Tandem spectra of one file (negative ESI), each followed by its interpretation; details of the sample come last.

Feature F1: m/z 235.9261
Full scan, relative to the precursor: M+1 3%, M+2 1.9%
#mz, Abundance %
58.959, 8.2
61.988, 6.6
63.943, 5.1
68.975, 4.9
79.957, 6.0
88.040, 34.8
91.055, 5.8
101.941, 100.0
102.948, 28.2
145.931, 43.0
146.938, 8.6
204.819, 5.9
Reads as inorganic or metal-containing ion. Estimated probability 0.80. RT 483 s. CE 35.

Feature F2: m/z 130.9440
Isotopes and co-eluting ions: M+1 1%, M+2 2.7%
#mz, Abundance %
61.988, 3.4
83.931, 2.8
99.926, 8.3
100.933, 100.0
Reads as inorganic or metal-containing ion. Estimated probability 0.80. RT 484 s. CE 35.

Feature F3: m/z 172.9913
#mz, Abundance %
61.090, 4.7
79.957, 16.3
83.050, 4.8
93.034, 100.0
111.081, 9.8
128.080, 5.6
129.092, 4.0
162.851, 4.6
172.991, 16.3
[M-H]- of C6H6O4S; best candidate, uncertain: Phenylsulfate, O=S(=O)(O)Oc1ccccc1. Likely class: Organic sulfuric acids and derivatives. Estimated probability 0.58. The spectrum may be mixed. RT 484 s. CE 35.
Annotated peaks: 93.034: C6H5O-; 172.991: C6H5O4S- (precursor)
Ranked candidates for C6H6O4S [M-H]-: Phenylsulfate, O=S(=O)(O)Oc1ccccc1 (0.58); not listed (0.42)

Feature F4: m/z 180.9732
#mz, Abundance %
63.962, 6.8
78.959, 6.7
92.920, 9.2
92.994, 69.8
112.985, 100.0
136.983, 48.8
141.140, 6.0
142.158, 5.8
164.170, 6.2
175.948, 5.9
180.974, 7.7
Reads as inorganic or metal-containing ion. Estimated probability 0.80. The spectrum may be mixed. RT 483 s. CE 35.

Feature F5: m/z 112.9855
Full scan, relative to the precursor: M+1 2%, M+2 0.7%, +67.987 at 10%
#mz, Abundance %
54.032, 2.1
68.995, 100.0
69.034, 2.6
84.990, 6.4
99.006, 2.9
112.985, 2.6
Likely Trifluoroacetic acid, O=C(O)C(F)(F)F (C2HF3O2, [M-H]-). Likely class: Carboxylic acids and derivatives. Estimated probability 0.81. RT 484 s. CE 35.
Annotated peaks: 68.995: CF3-; 84.990: CF3O-; 112.985: C2F3O2- (precursor)
Ranked candidates for C2HF3O2 [M-H]-: Trifluoroacetic acid, O=C(O)C(F)(F)F (0.81); not listed (0.19)

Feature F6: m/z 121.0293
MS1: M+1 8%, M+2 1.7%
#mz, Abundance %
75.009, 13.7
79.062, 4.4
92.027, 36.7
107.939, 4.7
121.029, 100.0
[M-H]- of C7H6O2; best candidate, uncertain: 4-hydroxybenzaldehyde, O=Cc1ccc(O)cc1. Likely class: Organooxygen compounds. A better scan would help confirm this. Estimated probability 0.61. RT 483 s. CE 35.
Annotated peaks: 92.027: C6H4O-•; 121.029: C7H5O2- (precursor)
Ranked candidates for C7H6O2 [M-H]-: 4-hydroxybenzaldehyde, O=Cc1ccc(O)cc1 (0.61); 3-Hydroxybenzaldehyde, O=Cc1cccc(O)c1 (0.17); not listed (0.22)

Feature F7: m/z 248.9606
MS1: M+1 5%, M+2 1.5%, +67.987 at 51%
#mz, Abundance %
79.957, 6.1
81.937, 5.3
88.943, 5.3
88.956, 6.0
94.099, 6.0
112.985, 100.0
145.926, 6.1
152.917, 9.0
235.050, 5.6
Reads as inorganic or metal-containing ion. A better scan would help confirm this. Estimated probability 0.78. RT 483 s. CE 35.

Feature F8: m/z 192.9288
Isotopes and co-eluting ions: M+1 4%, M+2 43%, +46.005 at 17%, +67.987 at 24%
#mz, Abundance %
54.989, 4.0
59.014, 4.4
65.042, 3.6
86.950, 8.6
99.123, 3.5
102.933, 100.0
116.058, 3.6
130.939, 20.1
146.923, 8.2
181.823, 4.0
Reads as inorganic or metal-containing ion. Estimated probability 0.80. RT 484 s. CE 35.

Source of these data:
Source: Homo sapiens
MS platform: Thermo Fusion Tribrid Orbitrap
Run details: material: colon biopsy; clinical group: ulcerative colitis; treatment: after FMT-AID; factor: Post-FMT; sample source: Biopsy; chromatography: Reversed phase; ACQUITY UPLC CSH C18 (100 x 1 mm, 1.7 um)
Data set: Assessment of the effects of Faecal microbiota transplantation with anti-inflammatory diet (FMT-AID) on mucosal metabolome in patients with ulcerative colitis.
